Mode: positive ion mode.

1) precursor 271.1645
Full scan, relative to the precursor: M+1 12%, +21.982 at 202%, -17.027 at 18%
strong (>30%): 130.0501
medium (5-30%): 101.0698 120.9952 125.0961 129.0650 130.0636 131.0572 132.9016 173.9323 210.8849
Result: Ion C13H23N2O4+, likely [M+H]+ of C13H22N2O4; structure open. Class: Carboxylic acids and derivatives. A better scan would help confirm this. Retention 262 s. Collision energy 15.
Peaks:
101.0698 = C4H9N2O+ loss of C9H14O3
125.0961 = C8H13O+ loss of C5H10N2O3
129.0650 = C5H9N2O2+ loss of C8H14O2
130.0501 = C5H8NO3+ loss of C8H15NO

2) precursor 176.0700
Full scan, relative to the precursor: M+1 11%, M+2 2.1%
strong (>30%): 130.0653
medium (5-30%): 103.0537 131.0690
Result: [M+H]+ of C10H9NO2; best candidate, uncertain: Indole-3-acetic acid, O=C(O)Cc1c[nH]c2ccccc12. Class: Indoles and derivatives. Retention 266 s. Collision energy 15.
Peaks:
103.0537 = C8H7+ loss of C2H3NO2
130.0653 = C9H8N+ loss of CH2O2
Structure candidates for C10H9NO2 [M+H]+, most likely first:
Indole-3-acetic acid, O=C(O)Cc1c[nH]c2ccccc12 (0.56)
not listed (0.44)

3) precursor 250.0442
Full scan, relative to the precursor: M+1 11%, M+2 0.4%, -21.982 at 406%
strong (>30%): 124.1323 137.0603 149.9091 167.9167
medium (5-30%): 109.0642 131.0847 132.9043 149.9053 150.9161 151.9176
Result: Unknown. Retention 240 s. Collision energy 15.

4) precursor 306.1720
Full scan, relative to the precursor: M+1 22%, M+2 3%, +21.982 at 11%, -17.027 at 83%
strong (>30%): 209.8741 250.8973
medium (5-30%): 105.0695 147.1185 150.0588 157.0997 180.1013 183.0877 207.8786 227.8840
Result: No confident match or formula. Retention 301 s. Collision energy 15.

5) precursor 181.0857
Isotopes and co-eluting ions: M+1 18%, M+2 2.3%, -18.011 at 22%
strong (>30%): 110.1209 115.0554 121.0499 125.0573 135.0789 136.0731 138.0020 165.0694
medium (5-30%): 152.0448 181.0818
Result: Ion formula probably C10H13O3+. Much of the strong signal is not assigned to this ion. Retention 215 s. Collision energy 15.

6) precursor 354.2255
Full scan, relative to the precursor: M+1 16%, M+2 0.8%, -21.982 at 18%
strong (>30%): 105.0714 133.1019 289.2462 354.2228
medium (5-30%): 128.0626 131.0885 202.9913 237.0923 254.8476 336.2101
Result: Ion formula probably C19H32NO5+. A better scan would help confirm this. Much of the strong signal is not assigned to this ion. Retention 243 s. Collision energy 15.

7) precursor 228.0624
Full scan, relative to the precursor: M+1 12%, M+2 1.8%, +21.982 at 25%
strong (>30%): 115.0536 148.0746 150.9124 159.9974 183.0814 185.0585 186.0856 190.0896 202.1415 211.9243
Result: Ion formula probably C8H11N4O2S+. What was isolated is the M+1 isotope of that ion. Retention 239 s. Collision energy 15.

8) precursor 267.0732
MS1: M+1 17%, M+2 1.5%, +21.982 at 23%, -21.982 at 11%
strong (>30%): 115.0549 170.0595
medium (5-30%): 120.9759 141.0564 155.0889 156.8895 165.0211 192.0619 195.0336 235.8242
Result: Ion formula probably C13H12N2NaO3+. A better scan would help confirm this. Retention 223 s. Collision energy 15.
Peaks:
115.0549 = C9H7+ loss of C4H5N2NaO3
170.0595 = C11H8NO+ loss of C2H4NNaO2
Structure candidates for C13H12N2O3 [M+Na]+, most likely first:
2-[3-(1H-indol-2-yl)prop-2-enoylamino]acetic acid, O=C(O)CNC(=O)C=Cc1cc2ccccc2[nH]1 (0.11)
Indolyl-3-acryloylglycine, O=C(O)CNC(=O)C=Cc1c[nH]c2ccccc12 (0.04)
not listed (0.85)

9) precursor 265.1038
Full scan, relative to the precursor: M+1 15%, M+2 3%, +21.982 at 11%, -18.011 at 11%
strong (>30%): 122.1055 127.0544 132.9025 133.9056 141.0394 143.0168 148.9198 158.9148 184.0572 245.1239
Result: Low-mass fragments fit 127.0544 C10H7+. Retention 250 s. Collision energy 15.

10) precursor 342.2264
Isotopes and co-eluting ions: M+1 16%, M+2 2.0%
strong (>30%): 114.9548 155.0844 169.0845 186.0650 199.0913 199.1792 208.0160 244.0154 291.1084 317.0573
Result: Unassigned. Retention 242 s. Collision energy 15.

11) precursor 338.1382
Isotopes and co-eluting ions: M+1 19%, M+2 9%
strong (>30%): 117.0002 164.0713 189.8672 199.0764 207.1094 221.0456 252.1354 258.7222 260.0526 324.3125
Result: Ion formula probably C20H20NO4+. Much of the strong signal is not assigned to this ion. Retention 254 s. Collision energy 15.

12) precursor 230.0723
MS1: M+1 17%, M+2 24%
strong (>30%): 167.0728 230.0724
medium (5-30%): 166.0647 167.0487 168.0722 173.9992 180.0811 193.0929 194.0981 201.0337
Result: The ion is C14H13ClN+. A better scan would help confirm this. Retention 226 s. Collision energy 15.
Peaks:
166.0647 = C12H8N+ loss of C2H5Cl
180.0811 = C13H10N+ loss of CH3Cl
194.0981 = C14H12N+ loss of HCl
230.0724 = C14H13ClN+ (precursor)
Structure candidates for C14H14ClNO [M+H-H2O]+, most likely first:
3-(4-chlorophenyl)-3-pyridin-2-ylpropan-1-ol, OCCC(c1ccc(Cl)cc1)c1ccccn1 (0.17)
not listed (0.83)

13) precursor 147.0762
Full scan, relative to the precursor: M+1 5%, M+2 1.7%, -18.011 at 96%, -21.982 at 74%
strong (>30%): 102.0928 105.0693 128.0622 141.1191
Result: Ion formula probably C5H11N2O3+. Much of the strong signal is not assigned to this ion. Retention 271 s. Collision energy 15.

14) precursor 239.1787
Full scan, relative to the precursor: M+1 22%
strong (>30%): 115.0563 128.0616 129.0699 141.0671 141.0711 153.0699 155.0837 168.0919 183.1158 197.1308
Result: Ion formula probably C18H23+. Much of the strong signal is not assigned to this ion. Retention 286 s. Collision energy 15.

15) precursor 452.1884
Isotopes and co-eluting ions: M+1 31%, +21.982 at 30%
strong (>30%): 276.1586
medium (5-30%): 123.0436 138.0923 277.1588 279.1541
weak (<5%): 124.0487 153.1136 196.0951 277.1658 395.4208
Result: Ion C22H30NO9+, likely [M+H]+ of C22H29NO9; structure open. Class: Organooxygen compounds. Retention 307 s. Collision energy 15.
Peaks:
123.0436 = C7H7O2+
138.0923 = C8H12NO+
276.1586 = C16H22NO3+ loss of C6H8O6
277.1588 = C20H21O+ loss of C2H9NO8
277.1658 = C13H25O6+ loss of C9H5NO3
Structure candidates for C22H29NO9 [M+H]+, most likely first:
O=C(O)C1OC(Oc2cc(CCC=CC(=O)N3CCCCC3)ccc2O)C(O)C(O)C1O (in silico) (0.08)
O=C(O)C1OC(Oc2ccc(CCC=CC(=O)N3CCCCC3)cc2O)C(O)C(O)C1O (in silico) (0.03)
not listed (0.89)

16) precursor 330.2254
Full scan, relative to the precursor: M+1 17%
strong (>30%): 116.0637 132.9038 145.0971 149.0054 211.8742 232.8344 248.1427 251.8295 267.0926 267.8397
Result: Ion formula probably C17H32NO5+. A better scan would help confirm this. Much of the strong signal is not assigned to this ion. Retention 288 s. Collision energy 15.

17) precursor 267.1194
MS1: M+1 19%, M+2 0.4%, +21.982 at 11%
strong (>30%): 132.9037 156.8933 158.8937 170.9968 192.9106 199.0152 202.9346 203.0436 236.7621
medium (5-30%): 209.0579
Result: Unassigned. Retention 306 s. Collision energy 15.

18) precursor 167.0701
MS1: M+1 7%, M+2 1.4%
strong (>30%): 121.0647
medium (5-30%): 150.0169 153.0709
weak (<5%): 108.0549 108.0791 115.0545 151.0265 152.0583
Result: Ion C9H11O3+, likely [M+H]+ of C9H10O3; structure open. A better scan would help confirm this. Retention 298 s. Collision energy 15.
Peaks:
121.0647 = C8H9O+ loss of CH2O2
Structure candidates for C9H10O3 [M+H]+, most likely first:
3-Methoxyphenylacetic acid, COc1cccc(CC(=O)O)c1 (0.19)
not listed (0.81)

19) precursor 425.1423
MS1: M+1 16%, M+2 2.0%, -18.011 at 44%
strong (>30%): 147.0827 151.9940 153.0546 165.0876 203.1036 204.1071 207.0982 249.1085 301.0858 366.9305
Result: Ion formula probably C20H25O10+. A better scan would help confirm this. Much of the strong signal is not assigned to this ion. Retention 248 s. Collision energy 15.

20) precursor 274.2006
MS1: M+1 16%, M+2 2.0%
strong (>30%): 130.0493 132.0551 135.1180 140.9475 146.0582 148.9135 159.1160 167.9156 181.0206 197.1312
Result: No annotation. Retention 268 s. Collision energy 15.

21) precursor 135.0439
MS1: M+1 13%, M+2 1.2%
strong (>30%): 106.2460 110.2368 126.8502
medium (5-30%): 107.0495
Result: Ion formula probably C8H7O2+. A better scan would help confirm this. Much of the strong signal is not assigned to this ion. Retention 214 s. Collision energy 15.

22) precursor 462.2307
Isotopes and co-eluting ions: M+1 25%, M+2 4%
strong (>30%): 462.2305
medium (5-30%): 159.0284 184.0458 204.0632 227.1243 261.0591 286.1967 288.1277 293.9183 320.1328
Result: Precursor loses C6H8O6 to 286.1967. Formula candidates: C19H37NNaO10+ (score 0.13, explains 69%). Retention 217 s. Collision energy 15.

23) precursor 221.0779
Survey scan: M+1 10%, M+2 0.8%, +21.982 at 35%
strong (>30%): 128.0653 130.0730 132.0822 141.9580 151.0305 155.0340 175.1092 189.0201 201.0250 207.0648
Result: Ion formula probably C10H14NaO4+. This ion alone may not settle the call. Much of the strong signal is not assigned to this ion. Retention 214 s. Collision energy 15.

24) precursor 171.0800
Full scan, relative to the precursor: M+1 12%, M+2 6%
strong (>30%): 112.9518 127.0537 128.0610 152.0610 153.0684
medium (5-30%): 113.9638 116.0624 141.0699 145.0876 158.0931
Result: Ion C12H11O+, likely [M+H]+ of C12H10O; structure open. Retention 218 s. Collision energy 15.
Peaks:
127.0537 = C10H7+ loss of C2H4O
141.0699 = C11H9+ loss of CH2O

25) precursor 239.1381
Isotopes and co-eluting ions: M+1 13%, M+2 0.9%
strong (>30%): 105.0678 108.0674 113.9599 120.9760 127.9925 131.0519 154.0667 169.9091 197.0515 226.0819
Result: The ion is C12H19N2O3+. A better scan would help confirm this. Much of the strong signal is not assigned to this ion. Retention 211 s. Collision energy 15.

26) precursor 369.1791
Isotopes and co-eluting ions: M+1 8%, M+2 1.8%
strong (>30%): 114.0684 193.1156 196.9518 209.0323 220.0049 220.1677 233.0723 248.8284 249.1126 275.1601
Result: Ion formula probably C21H25N2O4+. A better scan would help confirm this. Much of the strong signal is not assigned to this ion. Retention 234 s. Collision energy 15.

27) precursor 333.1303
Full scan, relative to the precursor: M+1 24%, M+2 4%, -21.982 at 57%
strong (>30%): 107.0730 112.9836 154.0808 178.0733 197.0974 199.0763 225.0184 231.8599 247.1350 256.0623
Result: The ion is C16H22NaO6+. This ion alone may not settle the call. Much of the strong signal is not assigned to this ion. Retention 291 s. Collision energy 15.

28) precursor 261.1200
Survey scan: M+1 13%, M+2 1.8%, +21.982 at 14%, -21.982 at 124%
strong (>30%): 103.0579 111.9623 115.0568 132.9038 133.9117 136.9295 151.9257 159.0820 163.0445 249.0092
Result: The ion is C12H18N2NaO3+. This ion alone may not settle the call. Much of the strong signal is not assigned to this ion. Retention 259 s. Collision energy 15.

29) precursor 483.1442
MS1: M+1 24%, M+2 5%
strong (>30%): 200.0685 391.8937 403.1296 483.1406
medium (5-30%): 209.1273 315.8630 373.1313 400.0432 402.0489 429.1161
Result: Precursor loses 3 H2O to 429.1161. Retention 245 s. Collision energy 15.

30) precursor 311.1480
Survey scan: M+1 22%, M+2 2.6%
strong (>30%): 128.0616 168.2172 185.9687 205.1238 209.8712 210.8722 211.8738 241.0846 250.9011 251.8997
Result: Ion formula probably C16H23O6+. A better scan would help confirm this. Much of the strong signal is not assigned to this ion. Retention 274 s. Collision energy 15.

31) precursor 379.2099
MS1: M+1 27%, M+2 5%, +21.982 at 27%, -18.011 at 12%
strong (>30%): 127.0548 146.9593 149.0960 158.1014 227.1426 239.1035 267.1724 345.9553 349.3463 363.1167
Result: Ion formula probably C21H31O6+. A better scan would help confirm this. Much of the strong signal is not assigned to this ion. Retention 251 s. Collision energy 15.

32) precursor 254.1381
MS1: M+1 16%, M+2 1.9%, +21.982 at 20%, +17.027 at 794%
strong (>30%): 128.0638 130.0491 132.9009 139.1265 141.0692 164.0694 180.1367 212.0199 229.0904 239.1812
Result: Ion formula probably C13H20NO4+. A better scan would help confirm this. Much of the strong signal is not assigned to this ion. Retention 270 s. Collision energy 15.

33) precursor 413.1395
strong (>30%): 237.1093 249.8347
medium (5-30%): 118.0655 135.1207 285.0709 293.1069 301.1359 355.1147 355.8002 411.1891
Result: Precursor loses C6H8O6 to 237.1093. Low-mass fragments fit 118.0655 C8H8N+. The spectrum may be mixed. Retention 302 s. Collision energy 15.

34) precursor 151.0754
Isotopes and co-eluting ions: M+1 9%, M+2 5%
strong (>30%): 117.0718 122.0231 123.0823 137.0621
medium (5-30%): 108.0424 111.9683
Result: Ion formula probably C9H11O2+. Much of the strong signal is not assigned to this ion. Retention 307 s. Collision energy 15.

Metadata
Mass spectrometer: Waters SYNAPT G2-S
